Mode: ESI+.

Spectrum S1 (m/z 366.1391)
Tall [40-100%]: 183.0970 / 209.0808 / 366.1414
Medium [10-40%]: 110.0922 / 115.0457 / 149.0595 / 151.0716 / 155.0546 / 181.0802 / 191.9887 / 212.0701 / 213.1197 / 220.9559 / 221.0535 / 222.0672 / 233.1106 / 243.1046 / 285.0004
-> Unknown. RT 1.0 min.

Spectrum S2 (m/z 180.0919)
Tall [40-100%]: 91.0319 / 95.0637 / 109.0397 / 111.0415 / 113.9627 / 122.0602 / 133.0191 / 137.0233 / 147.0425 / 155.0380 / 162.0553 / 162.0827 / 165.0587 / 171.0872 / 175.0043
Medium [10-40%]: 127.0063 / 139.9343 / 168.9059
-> Not annotated. RT 1.6 min.

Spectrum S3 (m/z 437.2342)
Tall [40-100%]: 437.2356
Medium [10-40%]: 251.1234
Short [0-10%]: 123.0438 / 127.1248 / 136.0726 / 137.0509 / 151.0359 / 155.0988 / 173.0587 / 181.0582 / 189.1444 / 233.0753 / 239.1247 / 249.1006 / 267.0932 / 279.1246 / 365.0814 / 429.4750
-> Unknown. RT 2.9 min.

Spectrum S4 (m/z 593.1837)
Tall [40-100%]: 593.1829 [precursor]
Medium [10-40%]: 181.0470 [C7H10NaO4+] / 189.0524 [C9H10NaO3+] / 251.0904 / 265.1480 / 267.1566 [C13H24NaO4+] / 293.1330 [C23H17+] / 309.1309 [C14H22NaO6+] / 309.1578 / 335.1506 [C18H23O6+] / 338.1718 / 347.1434 / 350.2092 [C20H30O5+•] / 353.1898 / 365.0836 [C15H18NaO9+] / 367.1785 / 519.2742 / 563.1757 [C25H32NaO13+]
-> Tentative composition C26H34NaO14+. RT 3.0 min.

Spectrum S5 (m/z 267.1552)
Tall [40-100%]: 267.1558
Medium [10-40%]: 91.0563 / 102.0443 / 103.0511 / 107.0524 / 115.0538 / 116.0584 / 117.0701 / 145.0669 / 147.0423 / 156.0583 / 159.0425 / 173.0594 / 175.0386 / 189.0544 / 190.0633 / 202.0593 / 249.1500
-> Unknown. RT 3.3 min.

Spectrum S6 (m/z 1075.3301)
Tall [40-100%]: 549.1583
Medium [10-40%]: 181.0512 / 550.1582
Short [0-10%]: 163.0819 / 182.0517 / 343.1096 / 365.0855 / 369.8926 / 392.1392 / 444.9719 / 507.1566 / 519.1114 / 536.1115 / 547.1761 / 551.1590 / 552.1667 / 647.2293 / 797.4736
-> Tentative composition C48H60NaO26+. Another ion of the same compound would help confirm this. Some main peaks are unassigned, so the spectrum may be mixed. RT 3.5 min.

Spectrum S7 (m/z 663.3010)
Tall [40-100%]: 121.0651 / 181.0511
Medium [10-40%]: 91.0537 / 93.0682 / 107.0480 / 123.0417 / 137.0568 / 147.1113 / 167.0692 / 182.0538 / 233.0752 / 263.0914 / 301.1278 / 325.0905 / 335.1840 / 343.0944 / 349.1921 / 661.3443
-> By mass alone: 121.0651 C8H9O+, 91.0537 C7H7+. Commonly read as 91.0537 (benzyl or tropylium), though other structures fit. RT 3.7 min.

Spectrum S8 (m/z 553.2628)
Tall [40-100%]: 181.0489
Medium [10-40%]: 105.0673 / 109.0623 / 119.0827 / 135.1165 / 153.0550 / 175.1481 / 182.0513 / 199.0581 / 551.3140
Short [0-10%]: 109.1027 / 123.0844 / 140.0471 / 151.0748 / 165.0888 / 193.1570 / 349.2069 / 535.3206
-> By mass alone: 153.0550 C8H9O3+, 135.1165 C10H15+. RT 4.0 min.

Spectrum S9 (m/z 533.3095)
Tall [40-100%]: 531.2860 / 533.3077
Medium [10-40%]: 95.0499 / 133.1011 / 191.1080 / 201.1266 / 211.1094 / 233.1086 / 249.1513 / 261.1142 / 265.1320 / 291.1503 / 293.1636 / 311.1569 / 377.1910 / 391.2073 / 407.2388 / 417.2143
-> By mass alone: 133.1011 C10H13+, 95.0499 C6H7O+. RT 4.5 min.

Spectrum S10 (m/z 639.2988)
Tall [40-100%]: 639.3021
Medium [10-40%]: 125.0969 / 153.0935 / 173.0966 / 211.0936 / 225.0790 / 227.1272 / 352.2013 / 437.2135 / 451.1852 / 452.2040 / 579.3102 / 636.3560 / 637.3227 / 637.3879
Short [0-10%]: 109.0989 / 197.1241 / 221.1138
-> By mass alone: 125.0969 C8H13O+. RT 4.8 min.

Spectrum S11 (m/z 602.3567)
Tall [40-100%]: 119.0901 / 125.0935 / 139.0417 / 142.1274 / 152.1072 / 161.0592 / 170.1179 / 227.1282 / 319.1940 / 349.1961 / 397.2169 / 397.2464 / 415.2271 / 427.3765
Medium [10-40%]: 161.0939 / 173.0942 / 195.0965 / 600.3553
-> By mass alone: 170.1179 C9H16NO2+, 152.1072 C9H14NO+. RT 4.8 min.

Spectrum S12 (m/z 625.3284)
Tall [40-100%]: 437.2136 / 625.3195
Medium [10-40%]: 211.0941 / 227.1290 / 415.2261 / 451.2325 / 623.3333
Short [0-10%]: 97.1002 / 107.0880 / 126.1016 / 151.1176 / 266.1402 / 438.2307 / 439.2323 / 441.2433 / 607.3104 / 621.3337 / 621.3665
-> By mass alone: 97.1002 C7H13+. RT 5.1 min.

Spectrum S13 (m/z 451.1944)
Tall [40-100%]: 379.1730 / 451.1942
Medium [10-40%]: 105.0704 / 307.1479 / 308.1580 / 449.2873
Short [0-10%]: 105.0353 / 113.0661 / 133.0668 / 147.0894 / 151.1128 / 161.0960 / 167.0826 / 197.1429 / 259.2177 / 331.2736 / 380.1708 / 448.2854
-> By mass alone: 105.0704 C8H9+. RT 5.4 min.

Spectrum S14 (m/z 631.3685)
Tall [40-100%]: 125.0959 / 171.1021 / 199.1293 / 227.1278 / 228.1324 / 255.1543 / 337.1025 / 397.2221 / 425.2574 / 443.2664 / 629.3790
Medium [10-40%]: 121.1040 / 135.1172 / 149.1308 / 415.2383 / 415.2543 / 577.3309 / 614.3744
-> By mass alone: 171.1021 C9H15O3+, 135.1172 C10H15+. RT 5.4 min.

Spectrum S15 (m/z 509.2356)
Tall [40-100%]: 509.2355 [precursor]
Medium [10-40%]: 365.1938 / 437.2132 [C21H34NaO8+] / 438.2179
Short [0-10%]: 135.0780 [C7H12NaO+] / 177.1648 [C13H21+] / 184.0750 / 193.0875 / 209.0759 / 249.1074 / 251.1270 [C14H19O4+] / 293.1707 [C15H26NaO4+] / 295.3129 / 307.1507 [C15H24NaO5+] / 323.1458 [C15H24NaO6+] / 379.1654 / 380.1726 / 506.2790
-> Tentative composition C24H38NaO10+. RT 5.6 min.

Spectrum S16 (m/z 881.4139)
Tall [40-100%]: 453.2075 / 809.3924 / 881.4133 [precursor]
Medium [10-40%]: 156.0936 [C12H12+•] / 167.0879 / 175.1091 [C10H16NaO+] / 251.1245 [C12H20NaO4+] / 355.2858 [C21H39O4+] / 356.2785 / 380.1678 / 381.1850 [C27H25O2+] / 462.2845 / 525.2323 / 526.2316 / 695.4416 / 737.3716 / 810.3995 / 879.5605
-> Tentative composition C42H66NaO18+. RT 6.4 min.

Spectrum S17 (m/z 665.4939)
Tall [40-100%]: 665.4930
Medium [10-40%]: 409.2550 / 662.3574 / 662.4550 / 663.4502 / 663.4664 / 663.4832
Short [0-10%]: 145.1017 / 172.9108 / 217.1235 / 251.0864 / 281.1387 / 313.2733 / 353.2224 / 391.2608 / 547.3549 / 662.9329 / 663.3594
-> By mass alone: 145.1017 C11H13+. RT 7.6 min.

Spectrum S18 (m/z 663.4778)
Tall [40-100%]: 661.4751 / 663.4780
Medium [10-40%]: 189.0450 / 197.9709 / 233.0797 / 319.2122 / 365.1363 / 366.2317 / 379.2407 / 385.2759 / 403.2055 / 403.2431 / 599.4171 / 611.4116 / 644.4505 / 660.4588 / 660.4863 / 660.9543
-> No annotation. RT 8.2 min.

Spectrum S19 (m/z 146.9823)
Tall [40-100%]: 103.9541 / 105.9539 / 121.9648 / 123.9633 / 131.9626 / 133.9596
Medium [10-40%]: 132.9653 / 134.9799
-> Reads as inorganic or metal-containing ion. RT 8.4 min.

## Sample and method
Study organism: Homo sapiens
Instrument: maXis
Preparation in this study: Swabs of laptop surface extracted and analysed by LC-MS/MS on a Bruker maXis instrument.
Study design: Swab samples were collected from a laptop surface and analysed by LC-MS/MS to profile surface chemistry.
Setting: laptop surface
Material: laptop surface swab
Data set: laptop v3
Keywords: Laptop
